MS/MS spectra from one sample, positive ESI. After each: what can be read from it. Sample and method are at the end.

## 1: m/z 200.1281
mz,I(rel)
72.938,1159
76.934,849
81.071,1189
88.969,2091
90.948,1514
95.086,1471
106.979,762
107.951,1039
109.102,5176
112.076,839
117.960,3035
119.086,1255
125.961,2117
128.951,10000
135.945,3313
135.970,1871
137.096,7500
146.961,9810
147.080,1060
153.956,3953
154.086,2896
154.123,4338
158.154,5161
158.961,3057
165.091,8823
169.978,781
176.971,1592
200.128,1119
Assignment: Composition C10H18NO3+; not identified further. Much of the strong signal is not assigned to this ion. Eluted at 8.7 min.

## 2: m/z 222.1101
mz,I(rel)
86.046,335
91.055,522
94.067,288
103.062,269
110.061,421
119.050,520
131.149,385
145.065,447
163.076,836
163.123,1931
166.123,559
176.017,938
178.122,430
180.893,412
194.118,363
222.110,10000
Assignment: Composition C10H17NNaO3+; not identified further. Another ion of the same compound would help confirm this. Eluted at 8.7 min.

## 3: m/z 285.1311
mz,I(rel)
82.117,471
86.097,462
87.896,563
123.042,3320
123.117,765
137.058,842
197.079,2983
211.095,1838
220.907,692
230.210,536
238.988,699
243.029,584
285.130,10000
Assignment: Low-mass fragments fit 123.117 C9H15+, 86.097 C5H12N+. No confident formula. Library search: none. Eluted at 8.8 min.

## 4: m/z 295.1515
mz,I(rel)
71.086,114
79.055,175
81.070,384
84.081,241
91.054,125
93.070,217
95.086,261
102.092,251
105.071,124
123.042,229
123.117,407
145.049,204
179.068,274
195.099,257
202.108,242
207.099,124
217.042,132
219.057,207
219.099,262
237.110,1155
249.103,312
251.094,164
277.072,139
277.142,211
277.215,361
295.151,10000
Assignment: Mass differences fit H2O to 277.142. Low-mass fragments fit 123.117 C9H15+, 105.071 C8H9+, 102.092 C5H12NO+, 95.086 C7H11+, 93.070 C7H9+, 91.054 C7H7+, 84.081 C5H10N+, 81.070 C6H9+, 79.055 C6H7+, 71.086 C5H11+. Commonly read as 84.081 (lysine or pipecolate immonium), though other structures fit. No confident formula. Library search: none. Eluted at 8.8 min.

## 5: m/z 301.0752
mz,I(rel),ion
70.066,1147,C4H8N+
79.055,585,C6H7+
81.070,492,C6H9+
84.081,501,
95.086,603,
116.071,1130,
121.102,366,
123.118,588,
133.076,440,C8H9N2+
141.012,1460,C5H5N2OS+
145.076,8706,C9H9N2+
156.035,10000,C6H8N2OS+•
157.044,414,C6H9N2OS+
157.061,1370,
157.076,648,C10H9N2+
169.061,685,
185.071,807,C11H9N2O+
202.107,497,
241.010,685,
241.098,749,C14H13N2O2+ (loss of N2S)
259.020,706,
301.075,9966,precursor
Assignment: Best ion formula, uncertain: C14H13N4O2S+. Eluted at 8.8 min.

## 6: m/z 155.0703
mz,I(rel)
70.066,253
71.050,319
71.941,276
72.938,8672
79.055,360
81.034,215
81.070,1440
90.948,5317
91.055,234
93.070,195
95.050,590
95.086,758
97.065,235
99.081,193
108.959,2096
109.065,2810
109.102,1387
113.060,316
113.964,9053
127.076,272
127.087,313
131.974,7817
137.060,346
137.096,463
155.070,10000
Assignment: Composition C8H11O3+; not identified further. Much of the strong signal is not assigned to this ion. Eluted at 8.8 min.

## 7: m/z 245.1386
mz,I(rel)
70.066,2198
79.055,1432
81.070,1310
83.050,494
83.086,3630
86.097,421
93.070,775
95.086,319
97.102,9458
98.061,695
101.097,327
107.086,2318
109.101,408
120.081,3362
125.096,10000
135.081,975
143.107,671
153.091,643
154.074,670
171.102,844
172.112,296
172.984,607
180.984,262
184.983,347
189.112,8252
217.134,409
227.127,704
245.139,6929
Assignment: Mass differences fit C6H10O5 to 83.086. Low-mass fragments fit 171.102 C9H15O3+, 143.107 C8H15O2+, 125.096 C8H13O+, 120.081 C8H10N+, 107.086 C8H11+, 98.061 C5H8NO+, 97.102 C7H13+, 93.070 C7H9+, 83.086 C6H11+, 81.070 C6H9+, 79.055 C6H7+. Commonly read as 120.081 (phenylalanine immonium), though other structures fit. No confident formula. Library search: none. Eluted at 8.8 min.

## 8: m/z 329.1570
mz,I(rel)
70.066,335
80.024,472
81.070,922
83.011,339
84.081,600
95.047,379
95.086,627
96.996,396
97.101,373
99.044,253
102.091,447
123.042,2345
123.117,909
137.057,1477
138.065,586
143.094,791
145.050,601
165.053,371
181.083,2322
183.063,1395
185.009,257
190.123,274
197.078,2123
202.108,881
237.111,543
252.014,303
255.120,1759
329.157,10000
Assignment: Low-mass fragments fit 145.050 C6H9O4+, 123.117 C9H15+, 102.091 C5H12NO+, 99.044 C5H7O2+, 97.101 C7H13+, 95.086 C7H11+, 84.081 C5H10N+, 81.070 C6H9+. Commonly read as 84.081 (lysine or pipecolate immonium), though other structures fit. No confident formula. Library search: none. Eluted at 8.8 min.

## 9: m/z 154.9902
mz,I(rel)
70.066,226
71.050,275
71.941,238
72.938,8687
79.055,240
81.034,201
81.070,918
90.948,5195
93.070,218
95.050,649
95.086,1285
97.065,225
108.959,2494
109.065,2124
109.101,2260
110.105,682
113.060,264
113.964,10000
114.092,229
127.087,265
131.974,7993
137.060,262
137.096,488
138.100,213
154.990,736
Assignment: Likely inorganic or metal-containing ion. Eluted at 8.8 min.

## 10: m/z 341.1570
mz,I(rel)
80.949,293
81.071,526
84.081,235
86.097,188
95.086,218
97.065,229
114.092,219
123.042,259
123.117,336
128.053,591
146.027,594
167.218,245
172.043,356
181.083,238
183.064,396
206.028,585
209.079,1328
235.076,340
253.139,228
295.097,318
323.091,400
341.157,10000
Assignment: Low-mass fragments fit 123.117 C9H15+, 114.092 C6H12NO+, 97.065 C6H9O+, 95.086 C7H11+, 86.097 C5H12N+, 84.081 C5H10N+. Commonly read as 84.081 (lysine or pipecolate immonium), though other structures fit. No confident formula. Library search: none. Eluted at 8.9 min.

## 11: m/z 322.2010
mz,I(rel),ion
79.055,572,C6H7+
81.071,536,C6H9+
83.050,385,
84.081,231,
86.097,1909,C5H12N+
91.055,1538,C7H7+
93.070,840,C7H9+
95.086,350,
105.070,679,C8H9+
107.086,325,
117.070,1404,C9H9+
119.086,6509,C9H11+
121.065,477,C8H9O+
121.101,953,C9H13+
123.117,224,
132.102,604,C6H14NO2+
135.117,754,C10H15+
145.101,4927,C11H13+
147.117,505,C11H15+
149.837,201,
163.112,7144,C11H15O+
191.107,10000,C12H15O2+
276.196,852,C17H26NO2+ (loss of CH2O2)
304.191,341,
322.201,1080,precursor
Assignment: [M+H]+ of C18H27NO4; probably CFA-L-isoleucine, CCC1C=C(C(=O)NC(C(=O)O)C(C)CC)C2CCC(=O)C2C1 or a near isomer. Class: Carboxylic acids and derivatives. Eluted at 8.9 min.
Structure candidates for C18H27NO4 [M+H]+, most likely first: CFA-L-isoleucine, CCC1C=C(C(=O)NC(C(=O)O)C(C)CC)C2CCC(=O)C2C1, p=0.44; something else, p=0.56

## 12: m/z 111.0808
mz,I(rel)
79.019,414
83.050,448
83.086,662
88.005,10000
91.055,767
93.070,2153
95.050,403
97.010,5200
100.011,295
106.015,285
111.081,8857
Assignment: Composition C7H11O+; not identified further. Possibly formed in the source. Much of the strong signal is not assigned to this ion. Eluted at 8.9 min.

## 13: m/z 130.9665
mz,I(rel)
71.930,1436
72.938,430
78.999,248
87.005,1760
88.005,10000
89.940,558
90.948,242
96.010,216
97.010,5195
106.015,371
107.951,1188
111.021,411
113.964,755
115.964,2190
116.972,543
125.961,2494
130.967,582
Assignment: Reads as iron adduct ion (FeC2H5NO2+). A better scan would help confirm this. Eluted at 8.9 min.

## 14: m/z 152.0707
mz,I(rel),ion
79.000,261,
82.066,229,
83.050,237,
88.005,6465,
91.055,432,C7H7+ (loss of CH3NO2)
92.050,324,
93.058,2749,C6H7N+•
93.070,445,C7H9+ (loss of CHNO2)
95.050,448,C6H7O+ (loss of C2H3NO)
97.010,4109,
100.015,571,
106.015,278,
107.050,1276,C7H7O+ (loss of CH3NO)
107.086,657,
109.102,555,
110.060,10000,C6H8NO+ (loss of C2H2O)
111.021,965,
111.045,377,
111.081,664,
115.964,1487,
116.973,388,
120.045,652,C7H6NO+ (loss of CH4O)
133.975,1002,
134.060,593,C8H8NO+ (loss of H2O)
135.044,362,
135.081,581,
138.980,464,
152.071,8706,precursor
Assignment: Tentatively Acetaminophen, CC(=O)Nc1ccc(O)cc1 or a related isomer (C8H9NO2, [M+H]+). Class: Phenols. Eluted at 8.9 min.
Structure candidates for C8H9NO2 [M+H]+, most likely first: Acetaminophen, CC(=O)Nc1ccc(O)cc1, p=0.41; something else, p=0.59

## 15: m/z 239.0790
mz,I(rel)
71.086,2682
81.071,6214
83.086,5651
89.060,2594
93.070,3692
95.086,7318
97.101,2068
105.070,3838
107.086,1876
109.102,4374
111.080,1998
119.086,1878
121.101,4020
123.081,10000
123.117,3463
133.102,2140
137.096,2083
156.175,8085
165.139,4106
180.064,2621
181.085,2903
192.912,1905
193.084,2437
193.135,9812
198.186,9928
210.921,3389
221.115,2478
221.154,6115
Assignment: Composition C12H12N2NaO2+; not identified further. Another ion of the same compound would help confirm this. Eluted at 8.9 min.

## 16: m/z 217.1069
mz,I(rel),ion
72.081,294,
80.949,784,
83.050,3027,C5H7O+
83.086,367,
86.060,393,
87.044,437,C4H7O2+
89.061,605,C4H9O2+
91.055,354,
95.086,340,
101.060,1606,C5H9O2+
105.071,290,
111.044,5303,C6H7O2+
113.060,511,C6H9O2+
119.086,375,
127.075,845,C7H11O2+ (loss of C3H6O3)
129.055,3118,C6H9O3+ (loss of C4H8O2)
155.070,10000,C8H11O3+ (loss of C2H6O2)
157.041,2756,
157.102,429,
158.030,305,
158.081,298,
170.964,682,
173.081,6479,C8H13O4+ (loss of C2H4O)
175.113,330,
188.975,759,
199.097,778,C10H15O4+ (loss of H2O)
199.148,266,
217.107,8179,precursor
Assignment: [M+H]+ of C10H16O5; best candidate, uncertain: Lactone G (AA-DEG), O=C1CCCCC(=O)OCCOCCO1. Eluted at 9.0 min.
Structure candidates for C10H16O5 [M+H]+, most likely first: Lactone G (AA-DEG), O=C1CCCCC(=O)OCCOCCO1, p=0.60; something else, p=0.40

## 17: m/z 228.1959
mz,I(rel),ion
81.071,1677,C6H9+
83.086,6499,C6H11+
90.019,1437,
93.070,391,
95.086,2524,C7H11+
97.102,2595,C7H13+
102.019,608,
105.070,324,
107.086,774,C8H11+
109.102,1688,C8H13+
112.076,583,C6H10NO+
119.086,364,
121.101,461,C9H13+
123.117,516,C9H15+
126.092,760,C7H12NO+
137.133,407,C10H17+ (loss of C3H9NO2)
140.107,384,
145.101,323,
147.117,1243,C11H15+ (loss of C2H11NO2)
151.148,823,C11H19+ (loss of C2H7NO2)
163.112,357,
163.940,386,
165.127,1176,C11H17O+ (loss of C2H9NO)
175.112,359,
182.154,2695,C11H20NO+ (loss of C2H6O)
186.185,10000,C11H24NO+ (loss of C2H2O)
193.123,350,
228.196,4258,precursor
Assignment: C13H26NO2+; most likely C13H25NO2 as [M+H]+. No structure assigned. Eluted at 9.0 min.

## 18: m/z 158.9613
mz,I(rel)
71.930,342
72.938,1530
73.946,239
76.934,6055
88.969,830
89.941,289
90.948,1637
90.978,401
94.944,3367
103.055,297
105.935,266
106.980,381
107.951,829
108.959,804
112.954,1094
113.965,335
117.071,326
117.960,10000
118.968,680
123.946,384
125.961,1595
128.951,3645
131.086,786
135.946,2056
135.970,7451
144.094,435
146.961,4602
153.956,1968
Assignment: Likely inorganic or metal-containing ion. Eluted at 9.0 min.

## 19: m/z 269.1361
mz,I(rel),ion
79.055,277,C6H7+
81.071,311,C6H9+
83.086,243,C6H11+
93.070,355,C7H9+
95.086,247,C7H11+
97.065,228,C6H9O+
107.086,322,C8H11+
109.065,222,C7H9O+
123.042,683,C5H8NaO2+
123.081,241,C8H11O+
131.085,268,C10H11+
137.058,256,C6H10NaO2+
145.102,161,C11H13+
155.069,229,C6H12NaO3+
163.073,269,C8H12NaO2+
163.113,215,C11H15O+
165.091,235,C10H13O2+
169.087,233,C9H13O3+
181.084,487,C8H14NaO3+ (loss of C4H8O2)
195.100,649,C9H16NaO3+ (loss of C3H6O2)
205.086,241,
209.115,413,C10H18NaO3+ (loss of C2H4O2)
211.093,261,
239.154,699,
251.126,209,C12H20NaO4+ (loss of H2O)
253.170,485,
254.178,1718,
269.136,10000,precursor
Assignment: Best ion formula, uncertain: C12H22NaO5+. Another ion of the same compound would help confirm this. Eluted at 9.0 min.

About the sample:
Acquired on: Q Exactive
Run type: medium control
Extract: methanol
Title: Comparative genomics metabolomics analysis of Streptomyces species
